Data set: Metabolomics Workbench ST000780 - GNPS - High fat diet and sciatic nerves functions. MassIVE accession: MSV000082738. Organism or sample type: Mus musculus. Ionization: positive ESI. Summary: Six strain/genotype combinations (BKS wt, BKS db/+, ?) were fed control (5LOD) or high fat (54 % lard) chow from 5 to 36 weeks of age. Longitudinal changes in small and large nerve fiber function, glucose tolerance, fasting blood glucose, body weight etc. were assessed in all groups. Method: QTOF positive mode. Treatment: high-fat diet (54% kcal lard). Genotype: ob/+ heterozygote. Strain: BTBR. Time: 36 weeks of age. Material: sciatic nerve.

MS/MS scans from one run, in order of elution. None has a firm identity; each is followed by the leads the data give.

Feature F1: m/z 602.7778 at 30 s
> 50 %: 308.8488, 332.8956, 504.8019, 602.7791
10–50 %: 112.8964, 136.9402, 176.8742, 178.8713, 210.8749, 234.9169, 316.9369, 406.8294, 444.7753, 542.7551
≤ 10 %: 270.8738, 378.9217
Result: Reads as inorganic or metal-containing ion.

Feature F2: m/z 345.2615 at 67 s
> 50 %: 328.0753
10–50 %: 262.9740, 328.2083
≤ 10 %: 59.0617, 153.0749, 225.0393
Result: Tentative composition C19H37O5+. Another ion of the same compound would help confirm this. Some main peaks are unassigned, so the spectrum may be mixed.

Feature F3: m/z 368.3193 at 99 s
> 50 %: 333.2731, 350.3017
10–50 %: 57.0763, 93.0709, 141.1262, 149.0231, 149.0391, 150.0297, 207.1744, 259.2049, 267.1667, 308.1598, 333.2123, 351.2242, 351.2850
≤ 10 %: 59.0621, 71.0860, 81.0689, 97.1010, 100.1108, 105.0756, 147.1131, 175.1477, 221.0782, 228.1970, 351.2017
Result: Small ions: 97.1010 C7H13+, 93.0709 C7H9+, 71.0860 C5H11+.

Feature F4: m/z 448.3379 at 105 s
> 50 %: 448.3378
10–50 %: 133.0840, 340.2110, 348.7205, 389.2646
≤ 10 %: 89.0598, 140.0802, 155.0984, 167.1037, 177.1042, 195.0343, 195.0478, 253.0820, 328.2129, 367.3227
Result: The ion is C25H47NNaO4+. Another ion of the same compound would help confirm this.

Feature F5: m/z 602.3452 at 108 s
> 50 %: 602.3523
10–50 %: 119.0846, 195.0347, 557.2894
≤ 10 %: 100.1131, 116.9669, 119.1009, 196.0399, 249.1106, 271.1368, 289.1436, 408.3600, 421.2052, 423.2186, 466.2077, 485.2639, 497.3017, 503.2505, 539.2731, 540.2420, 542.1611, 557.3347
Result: Precursor loses C2H7N to 557.2894. Small ions: 100.1131 C6H14N+.

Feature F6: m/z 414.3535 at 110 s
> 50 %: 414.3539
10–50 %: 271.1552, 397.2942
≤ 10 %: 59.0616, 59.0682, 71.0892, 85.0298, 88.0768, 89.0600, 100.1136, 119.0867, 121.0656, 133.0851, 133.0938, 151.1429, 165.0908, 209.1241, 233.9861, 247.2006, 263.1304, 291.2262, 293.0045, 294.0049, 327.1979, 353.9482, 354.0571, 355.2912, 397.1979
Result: Small ions: 121.0656 C8H9O+, 89.0600 C4H9O2+, 88.0768 C4H10NO+.

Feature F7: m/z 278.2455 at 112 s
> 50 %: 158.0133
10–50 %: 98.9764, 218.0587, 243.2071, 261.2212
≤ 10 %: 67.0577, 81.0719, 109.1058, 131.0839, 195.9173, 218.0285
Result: Tentative composition C18H32NO+. Some main peaks are unassigned, so the spectrum may be mixed.

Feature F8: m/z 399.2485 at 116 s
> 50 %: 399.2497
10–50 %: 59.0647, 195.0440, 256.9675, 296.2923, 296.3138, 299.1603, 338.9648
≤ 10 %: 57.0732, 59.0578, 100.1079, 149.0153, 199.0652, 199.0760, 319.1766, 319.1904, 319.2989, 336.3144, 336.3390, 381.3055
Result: Tentative composition C18H40O7P+.

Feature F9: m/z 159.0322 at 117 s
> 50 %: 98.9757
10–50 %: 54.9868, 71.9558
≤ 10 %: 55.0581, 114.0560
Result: Reads as inorganic or metal-containing ion.

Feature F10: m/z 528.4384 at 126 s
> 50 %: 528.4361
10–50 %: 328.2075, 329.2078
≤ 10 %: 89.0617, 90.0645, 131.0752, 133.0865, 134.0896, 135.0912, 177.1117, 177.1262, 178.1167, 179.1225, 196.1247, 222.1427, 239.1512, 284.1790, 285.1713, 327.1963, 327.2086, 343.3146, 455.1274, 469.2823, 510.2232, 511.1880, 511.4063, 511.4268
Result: Small ions: 135.0912 C8H11N2+, 133.0865 C6H13O3+.

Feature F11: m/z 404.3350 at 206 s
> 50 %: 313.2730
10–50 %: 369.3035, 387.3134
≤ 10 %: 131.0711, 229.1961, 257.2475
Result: Precursor loses C3H9NO2 to 313.2730. Candidate ion formulas, none certain: C22H46NO5+ 0.74. Top candidate: [M+NH4]+ of C22H42O5. Under C22H46NO5+: fragments: 387.3134 C22H43O5+, 313.2730 C19H37O3+, 257.2475 C16H33O2+, 131.0711 C6H11O3+.

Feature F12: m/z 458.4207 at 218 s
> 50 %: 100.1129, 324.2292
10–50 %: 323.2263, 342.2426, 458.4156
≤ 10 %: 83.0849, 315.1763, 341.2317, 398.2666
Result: Small ions: 100.1129 C6H14N+, 83.0849 C6H11+.

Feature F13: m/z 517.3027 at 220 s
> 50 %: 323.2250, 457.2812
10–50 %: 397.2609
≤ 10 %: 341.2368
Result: Candidate ion formulas, none certain: C25H46N2O7P+ 0.26.

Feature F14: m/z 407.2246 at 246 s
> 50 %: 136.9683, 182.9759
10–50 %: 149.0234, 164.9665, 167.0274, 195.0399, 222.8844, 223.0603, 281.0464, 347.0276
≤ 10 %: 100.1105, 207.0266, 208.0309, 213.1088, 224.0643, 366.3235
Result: Tentative composition C20H39O4S2+. This scan alone may not settle the call.

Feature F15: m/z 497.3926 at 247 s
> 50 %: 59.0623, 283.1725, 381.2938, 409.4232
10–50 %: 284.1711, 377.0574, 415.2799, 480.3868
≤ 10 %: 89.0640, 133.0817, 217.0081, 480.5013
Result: The ion is C28H53N2O5+. Another ion of the same compound would help confirm this.
